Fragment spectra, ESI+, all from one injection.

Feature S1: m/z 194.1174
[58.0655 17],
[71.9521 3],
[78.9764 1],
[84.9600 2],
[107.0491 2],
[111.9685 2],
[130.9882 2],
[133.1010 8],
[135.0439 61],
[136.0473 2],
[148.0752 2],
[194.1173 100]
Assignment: [M]+ of C11H16NO2; best candidate, uncertain: (4-carboxyphenyl)methyl-trimethylazanium, C[N+](C)(C)Cc1ccc(C(=O)O)cc1. Estimated probability 0.57. RT 3.5 min.
Peaks:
58.0655: C3H8N+
133.1010: C10H13+ (CH3NO2 lost)
135.0439: C8H7O2+ (C3H9N lost)
194.1173: C11H16NO2+ precursor
Ranked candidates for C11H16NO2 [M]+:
0.57 (4-carboxyphenyl)methyl-trimethylazanium, C[N+](C)(C)Cc1ccc(C(=O)O)cc1
0.06 (3-carboxyphenyl)methyl-trimethylazanium, C[N+](C)(C)Cc1cccc(C(=O)O)c1
0.37 none of these

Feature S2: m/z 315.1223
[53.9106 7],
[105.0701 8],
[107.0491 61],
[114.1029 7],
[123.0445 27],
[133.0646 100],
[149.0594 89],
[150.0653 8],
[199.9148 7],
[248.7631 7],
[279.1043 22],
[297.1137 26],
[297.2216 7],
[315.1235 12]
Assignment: Tentatively 6-Hydroxyenterolactone, O=C1OCC(Cc2cccc(O)c2)C1Cc1cc(O)ccc1O or a related isomer (C18H18O5, [M+H]+). Class: Furanoid lignans. Estimated probability 0.52. RT 3.6 min.
Peaks:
105.0701: C8H9+
107.0491: C7H7O+
123.0445: C7H7O2+
133.0646: C9H9O+
149.0594: C9H9O2+
315.1235: C18H19O5+ precursor
Ranked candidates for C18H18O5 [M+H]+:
0.26 5-Hydroxyenterolactone, O=C1OCC(Cc2cccc(O)c2)C1Cc1cc(O)cc(O)c1
0.10 4'-Hydroxyenterolactone, O=C1OCC(Cc2ccc(O)c(O)c2)C1Cc1cccc(O)c1
0.08 4-Hydroxyenterolactone, O=C1OCC(Cc2cccc(O)c2)C1Cc1ccc(O)c(O)c1
0.04 6'-Hydroxyenterolactone, O=C1OCC(Cc2cc(O)ccc2O)C1Cc1cccc(O)c1
0.04 6-Hydroxyenterolactone, O=C1OCC(Cc2cccc(O)c2)C1Cc1cc(O)ccc1O
0.48 none of these

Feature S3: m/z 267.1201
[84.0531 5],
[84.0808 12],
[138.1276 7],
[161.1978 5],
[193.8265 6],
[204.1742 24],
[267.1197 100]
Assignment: Fragments with one fitting formula: 84.0808 C5H10N+. RT 3.5 min.

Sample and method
Source: Rattus norvegicus
MS platform: Q Exactive
Study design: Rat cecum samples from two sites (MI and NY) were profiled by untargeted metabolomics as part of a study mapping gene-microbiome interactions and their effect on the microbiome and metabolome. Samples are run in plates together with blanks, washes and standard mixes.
Material: cecum
Method: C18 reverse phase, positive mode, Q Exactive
Extract: 50% MeOH
Setting: site NY
Project: CMI - SEED - Cecum Metabolomics
Repository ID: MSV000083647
